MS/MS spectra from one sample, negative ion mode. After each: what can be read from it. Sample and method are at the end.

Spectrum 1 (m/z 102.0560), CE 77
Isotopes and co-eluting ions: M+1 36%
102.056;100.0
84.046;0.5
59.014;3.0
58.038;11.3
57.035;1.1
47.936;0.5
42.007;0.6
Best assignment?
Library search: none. No confident formula. Low-mass fragments fit 59.014 C2H3O2-, 57.035 C3H5O-. RT = 7.2 min

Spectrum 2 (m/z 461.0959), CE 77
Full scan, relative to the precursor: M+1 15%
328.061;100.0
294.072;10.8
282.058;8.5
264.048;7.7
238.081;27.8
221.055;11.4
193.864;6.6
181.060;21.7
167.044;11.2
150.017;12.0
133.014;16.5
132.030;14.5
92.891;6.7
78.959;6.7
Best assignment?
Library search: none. No confident formula. RT = 7.3 min

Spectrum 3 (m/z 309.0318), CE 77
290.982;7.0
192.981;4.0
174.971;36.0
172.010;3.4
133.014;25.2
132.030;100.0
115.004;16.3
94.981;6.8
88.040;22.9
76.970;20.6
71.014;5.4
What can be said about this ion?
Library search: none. No confident formula. Low-mass fragments fit 88.040 C3H6NO2-, 71.014 C3H3O2-. The spectrum may be mixed. RT = 7.3 min

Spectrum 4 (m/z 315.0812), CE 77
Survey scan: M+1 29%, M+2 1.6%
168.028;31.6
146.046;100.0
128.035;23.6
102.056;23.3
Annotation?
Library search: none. No confident formula. Low-mass fragments fit 146.046 C5H8NO4-, 128.035 C5H6NO3-, 102.056 C4H8NO2-. RT = 7.2 min

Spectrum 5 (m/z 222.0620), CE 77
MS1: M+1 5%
179.056;23.5 C6H11O6- loss of HNCO
161.046;8.0 C6H9O5- loss of CH3NO2
141.017;30.5
87.009;9.6 C3H3O3- loss of C4H9NO4
78.959;18.7
59.014;100.0 C2H3O2- loss of C5H9NO5
What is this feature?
Best ion formula, uncertain: C7H12NO7-. RT = 7.1 min.
Ranked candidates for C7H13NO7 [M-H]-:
  0.15 [(2R,3R,4S,5R)-2,3,4,5-tetrahydroxy-6-oxohexyl] carbamate, NC(=O)OCC(O)C(O)C(O)C(O)C=O
  0.11 NC(=O)OC1OC(CO)C(O)C(O)C1O
  0.05 [(2R,3S,5R,6R)-2,3,4,5,6-pentahydroxycyclohexyl] carbamate, NC(=O)OC1C(O)C(O)C(O)C(O)C1O
  0.05 [2,4,5-trihydroxy-6-(hydroxymethyl)oxan-3-yl] carbamate, NC(=O)OC1C(O)OC(CO)C(O)C1O
  0.05 NC(=O)OCC1OC(O)C(O)C(O)C1O (in silico)
  0.59 something else

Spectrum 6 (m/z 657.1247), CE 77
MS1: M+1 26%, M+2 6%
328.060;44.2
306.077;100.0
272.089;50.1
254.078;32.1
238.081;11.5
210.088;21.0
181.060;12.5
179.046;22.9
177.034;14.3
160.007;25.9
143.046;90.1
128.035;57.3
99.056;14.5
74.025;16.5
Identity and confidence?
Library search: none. No confident formula. Low-mass fragments fit 143.046 C5H7N2O3-, 128.035 C5H6NO3-, 99.056 C4H7N2O-, 74.025 C2H4NO2-. RT = 7.2 min

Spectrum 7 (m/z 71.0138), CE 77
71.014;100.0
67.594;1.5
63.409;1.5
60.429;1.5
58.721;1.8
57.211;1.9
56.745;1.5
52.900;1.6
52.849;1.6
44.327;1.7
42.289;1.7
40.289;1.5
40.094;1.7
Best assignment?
Ion formula C3H3O2-; adduct and structure open. This scan alone may not settle the call. RT = 7.2 min

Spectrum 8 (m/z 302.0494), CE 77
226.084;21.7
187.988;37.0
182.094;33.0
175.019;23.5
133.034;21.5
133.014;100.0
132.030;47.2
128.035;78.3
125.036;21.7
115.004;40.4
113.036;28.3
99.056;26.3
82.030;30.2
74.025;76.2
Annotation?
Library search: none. No confident formula. Low-mass fragments fit 128.035 C5H6NO3-, 125.036 C5H5N2O2-, 115.004 C4H3O4-, 113.036 C4H5N2O2-, 99.056 C4H7N2O-, 82.030 C4H4NO-, 74.025 C2H4NO2-. RT = 7.2 min

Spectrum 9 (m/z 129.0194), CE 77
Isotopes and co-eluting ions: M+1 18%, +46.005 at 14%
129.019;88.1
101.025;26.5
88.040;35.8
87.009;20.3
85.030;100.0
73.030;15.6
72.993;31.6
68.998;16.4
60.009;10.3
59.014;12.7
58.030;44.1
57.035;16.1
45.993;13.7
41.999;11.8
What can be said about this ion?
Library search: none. No confident formula. Losses from the precursor: CO to 101.025, C2H2O to 87.009, CO2 to 85.030, C2H4O2 to 68.998. Low-mass fragments fit 101.025 C4H5O3-, 87.009 C3H3O3-, 85.030 C4H5O2-, 73.030 C3H5O2-, 72.993 C2HO3-, 59.014 C2H3O2-, 57.035 C3H5O-. RT = 7.1 min

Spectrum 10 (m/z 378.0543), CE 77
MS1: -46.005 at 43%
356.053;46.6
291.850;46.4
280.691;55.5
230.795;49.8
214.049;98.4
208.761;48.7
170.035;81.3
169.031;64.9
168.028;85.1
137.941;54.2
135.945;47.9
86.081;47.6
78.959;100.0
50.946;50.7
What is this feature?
Likely inorganic or metal-containing ion. RT = 7.1 min

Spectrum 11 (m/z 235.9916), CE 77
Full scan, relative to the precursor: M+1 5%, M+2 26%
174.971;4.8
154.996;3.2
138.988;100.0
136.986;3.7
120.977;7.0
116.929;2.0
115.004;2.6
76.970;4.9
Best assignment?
Likely inorganic or metal-containing ion. RT = 7.2 min

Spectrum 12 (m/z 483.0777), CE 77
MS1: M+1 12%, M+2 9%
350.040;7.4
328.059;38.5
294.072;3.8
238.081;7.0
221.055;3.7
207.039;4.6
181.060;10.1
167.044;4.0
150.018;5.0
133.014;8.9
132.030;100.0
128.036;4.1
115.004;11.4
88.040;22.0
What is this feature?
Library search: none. No confident formula. Low-mass fragments fit 115.004 C4H3O4-, 88.040 C3H6NO2-. RT = 7.3 min

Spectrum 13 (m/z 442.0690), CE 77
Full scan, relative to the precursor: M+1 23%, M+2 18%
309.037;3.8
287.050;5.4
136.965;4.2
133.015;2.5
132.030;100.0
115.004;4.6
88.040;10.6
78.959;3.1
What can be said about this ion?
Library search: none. Ranked ion formulas (unconfirmed): C13H21N3O10PS- (score 0.15, explains 100%). Low-mass fragments fit 88.040 C3H6NO2-. RT = 7.3 min

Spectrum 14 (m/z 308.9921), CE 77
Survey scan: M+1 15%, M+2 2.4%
308.992;4.3 C9H9O10S- (precursor)
290.982;20.3 C9H7O9S- loss of H2O
192.981;11.0 C5H5O6S- loss of C4H4O4
174.971;100.0 C5H3O5S- loss of C4H6O5
172.010;2.3
133.014;67.3 C4H5O5- loss of C5H4O5S
132.030;73.4
115.004;24.9 C4H3O4- loss of C5H6O6S
94.981;18.8 CH3O3S-
88.040;17.5
76.970;54.2 CHO2S-
71.014;6.0 C3H3O2-
60.975;2.9
Annotation?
Best ion formula, uncertain: C9H9O10S-. RT = 7.2 min

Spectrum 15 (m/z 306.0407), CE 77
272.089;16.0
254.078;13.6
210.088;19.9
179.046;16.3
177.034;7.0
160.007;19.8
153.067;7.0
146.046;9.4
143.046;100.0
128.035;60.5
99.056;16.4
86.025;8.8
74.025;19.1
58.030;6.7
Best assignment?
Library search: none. Ranked ion formulas (unconfirmed): C9H12N3O7S- (score 0.12, explains 90%). Low-mass fragments fit 153.067 C7H9N2O2-, 146.046 C5H8NO4-, 143.046 C5H7N2O3-, 128.035 C5H6NO3-, 99.056 C4H7N2O-, 86.025 C3H4NO2-, 74.025 C2H4NO2-, 58.030 C2H4NO-. The spectrum may be mixed. RT = 7.2 min

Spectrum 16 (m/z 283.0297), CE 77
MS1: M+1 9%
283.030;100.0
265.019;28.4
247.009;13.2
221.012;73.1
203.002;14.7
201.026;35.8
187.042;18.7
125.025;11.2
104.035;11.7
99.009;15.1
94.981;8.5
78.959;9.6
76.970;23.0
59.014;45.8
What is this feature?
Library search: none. No confident formula. Losses from the precursor: H2O to 265.019, 2 H2O to 247.009. Low-mass fragments fit 125.025 C6H5O3-, 104.035 C3H6NO3-, 99.009 C4H3O3-, 59.014 C2H3O2-. RT = 7.1 min

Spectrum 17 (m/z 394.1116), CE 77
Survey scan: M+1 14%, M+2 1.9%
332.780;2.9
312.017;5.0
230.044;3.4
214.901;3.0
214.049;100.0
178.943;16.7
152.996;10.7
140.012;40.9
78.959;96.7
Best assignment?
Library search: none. Ranked ion formulas (unconfirmed): C11H25NO12P- (score 0.86, explains 76%). If C11H25NO12P-: assigned ions: 214.049 C5H13NO6P-, 152.996 C3H6O5P-, 140.012 C2H7NO4P-, 78.959 O3P-. Losses from the precursor: C6H12O6 to 214.049. RT = 7.1 min

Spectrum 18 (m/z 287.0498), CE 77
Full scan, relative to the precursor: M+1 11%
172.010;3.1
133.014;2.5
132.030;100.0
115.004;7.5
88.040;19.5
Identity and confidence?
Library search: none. No confident formula. Low-mass fragments fit 115.004 C4H3O4-, 88.040 C3H6NO2-. RT = 7.2 min

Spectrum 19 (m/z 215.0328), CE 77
180.780;3.2
153.999;4.1
152.996;4.8 C3H6O5P- loss of C2H6O2
141.015;14.4
141.009;6.0
140.012;26.8
114.936;7.7
99.926;3.8
83.923;3.0
78.959;100.0 O3P- loss of C5H12O4
59.898;2.8
58.903;2.9
What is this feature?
Best ion formula, uncertain: C5H12O7P-. The spectrum may be mixed. RT = 7.2 min.
Ranked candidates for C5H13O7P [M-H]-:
  0.09 2,3-dihydroxypropyl 2-hydroxyethyl hydrogen phosphate, O=P(O)(OCCO)OCC(O)CO
  0.05 [2-hydroxy-3-(2-hydroxyethoxy)propyl] dihydrogen phosphate, O=P(O)(O)OCC(O)COCCO
  0.04 2-C-Methylerythritol 4-phosphate, CC(O)(CO)C(O)COP(=O)(O)O
  0.82 something else

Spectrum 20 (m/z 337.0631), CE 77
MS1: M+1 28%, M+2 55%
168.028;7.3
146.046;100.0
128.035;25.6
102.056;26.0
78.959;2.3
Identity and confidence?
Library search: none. Ranked ion formulas (unconfirmed): C12H18ClN2O5S- (score 0.36, explains 75%). Low-mass fragments fit 128.035 C5H6NO3-, 102.056 C4H8NO2-. RT = 7.2 min

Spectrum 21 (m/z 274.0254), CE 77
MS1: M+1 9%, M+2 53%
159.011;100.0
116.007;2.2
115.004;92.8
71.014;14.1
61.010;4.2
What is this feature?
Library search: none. No confident formula. Low-mass fragments fit 115.004 C4H3O4-, 71.014 C3H3O2-. RT = 7.2 min

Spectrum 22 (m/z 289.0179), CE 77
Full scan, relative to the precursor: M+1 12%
174.008;3.6
134.037;17.9
134.018;17.2
133.014;100.0 C4H5O5- loss of C6H4O5
132.030;26.8
116.007;5.5
115.004;30.8 C4H3O4- loss of C6H6O6
90.047;2.2
88.040;7.4
72.993;2.6
71.014;9.8 C3H3O2-
What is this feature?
Best ion formula, uncertain: C10H9O10-. RT = 7.2 min.
Ranked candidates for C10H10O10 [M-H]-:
  0.09 O=CCC1(O)CC(=O)OC(C(=O)O)CC(=O)OOC1=O
  0.04 1,4,7,10,13-pentaoxacyclopentadecane-2,5,8,11,14-pentone, O=C1COC(=O)COC(=O)COC(=O)COC(=O)CO1
  0.87 something else

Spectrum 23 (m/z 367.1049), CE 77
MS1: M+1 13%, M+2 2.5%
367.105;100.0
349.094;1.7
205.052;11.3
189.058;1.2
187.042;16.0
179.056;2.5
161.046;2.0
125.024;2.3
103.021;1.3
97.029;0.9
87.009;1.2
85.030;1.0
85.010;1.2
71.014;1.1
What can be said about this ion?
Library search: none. No confident formula. Losses from the precursor: H2O to 349.094, C6H10O5 to 205.052, C6H12O6 to 187.042. Low-mass fragments fit 161.046 C6H9O5-, 125.024 C6H5O3-, 97.029 C5H5O2-, 87.009 C3H3O3-, 85.030 C4H5O2-, 71.014 C3H3O2-. RT = 7.1 min

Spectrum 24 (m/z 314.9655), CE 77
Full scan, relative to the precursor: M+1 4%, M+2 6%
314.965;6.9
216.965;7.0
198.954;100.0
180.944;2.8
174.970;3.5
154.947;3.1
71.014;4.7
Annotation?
Likely inorganic or metal-containing ion. RT = 7.2 min

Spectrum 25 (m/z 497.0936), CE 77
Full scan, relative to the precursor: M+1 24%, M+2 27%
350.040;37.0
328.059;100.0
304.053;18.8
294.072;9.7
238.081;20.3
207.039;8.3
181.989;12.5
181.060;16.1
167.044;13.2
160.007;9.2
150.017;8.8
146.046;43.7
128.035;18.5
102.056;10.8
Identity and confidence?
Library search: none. No confident formula. Low-mass fragments fit 146.046 C5H8NO4-, 128.035 C5H6NO3-, 102.056 C4H8NO2-. RT = 7.2 min

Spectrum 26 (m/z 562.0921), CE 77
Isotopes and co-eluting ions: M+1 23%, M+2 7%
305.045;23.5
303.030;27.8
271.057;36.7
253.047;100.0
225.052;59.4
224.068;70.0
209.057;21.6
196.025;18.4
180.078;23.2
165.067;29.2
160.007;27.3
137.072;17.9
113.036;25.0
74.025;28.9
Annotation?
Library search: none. Ranked ion formulas (unconfirmed): C19H24N5O11S2- (score 0.18, explains 100%); C16H25N3O17P- (score 0.11, explains 96%). Low-mass fragments fit 137.072 C7H9N2O-, 113.036 C4H5N2O2-, 74.025 C2H4NO2-. RT = 7.2 min

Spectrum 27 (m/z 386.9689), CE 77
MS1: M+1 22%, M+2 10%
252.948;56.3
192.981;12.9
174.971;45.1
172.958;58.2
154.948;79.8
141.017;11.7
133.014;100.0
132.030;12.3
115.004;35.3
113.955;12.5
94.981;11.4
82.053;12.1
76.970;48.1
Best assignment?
Likely inorganic or metal-containing ion. RT = 7.3 min

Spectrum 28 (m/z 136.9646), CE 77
136.965;100.0 C2H2O5P- (precursor)
94.981;2.6
93.035;2.2
78.959;91.8 O3P- loss of C2H2O2
Best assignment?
Best ion formula, uncertain: C2H2O5P-. RT = 7.2 min.
Ranked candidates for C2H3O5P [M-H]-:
  0.11 O=C1COP(=O)(O)O1 (in silico)
  0.89 something else

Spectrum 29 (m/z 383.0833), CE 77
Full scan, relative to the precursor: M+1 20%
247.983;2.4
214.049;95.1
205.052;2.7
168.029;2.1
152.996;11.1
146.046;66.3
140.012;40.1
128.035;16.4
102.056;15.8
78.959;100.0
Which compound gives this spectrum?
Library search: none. No confident formula. Low-mass fragments fit 146.046 C5H8NO4-, 128.035 C5H6NO3-, 102.056 C4H8NO2-. RT = 7.2 min

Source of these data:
Species: Mus musculus
Mass spectrometer: Thermo orbitrap exploris 240
Run details: time: 2 h; genotype: control (empty vector); material: differentiated brown adipocytes; treatment: 13C-labelled BCAA (Leu, Ile, Val) tracer; chromatography: HILIC; ACQUITY UPLC BEH Amide (100 × 2.1mm, 1.7um); Cell
Dataset: 13C BCAA tracing in differentiated brown adipocyte
